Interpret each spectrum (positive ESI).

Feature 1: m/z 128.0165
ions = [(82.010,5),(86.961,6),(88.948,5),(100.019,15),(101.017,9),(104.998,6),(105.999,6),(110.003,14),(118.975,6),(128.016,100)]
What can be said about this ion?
Ion formula C5H6NOS+; adduct and structure open. This scan alone may not settle the call. Eluted at 0.2 min.

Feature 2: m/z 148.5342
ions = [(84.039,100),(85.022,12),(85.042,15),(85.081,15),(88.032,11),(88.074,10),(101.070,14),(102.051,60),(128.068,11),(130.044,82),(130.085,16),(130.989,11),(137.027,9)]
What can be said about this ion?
Unknown. Eluted at 0.2 min.

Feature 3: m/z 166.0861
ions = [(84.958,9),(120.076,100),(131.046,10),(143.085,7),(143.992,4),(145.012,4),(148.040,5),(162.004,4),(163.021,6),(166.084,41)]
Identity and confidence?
Tentative composition C9H12NO2+. This scan alone may not settle the call. Some main peaks are unassigned, so the spectrum may be mixed. Eluted at 0.7 min.

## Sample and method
Sample origin: Homo sapiens
Mass spectrometer: maXis
Study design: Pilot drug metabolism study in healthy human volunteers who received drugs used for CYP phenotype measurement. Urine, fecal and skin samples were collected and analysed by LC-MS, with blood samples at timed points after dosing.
Material: feces
Clinical group: healthy
Study: DrugMetabolism
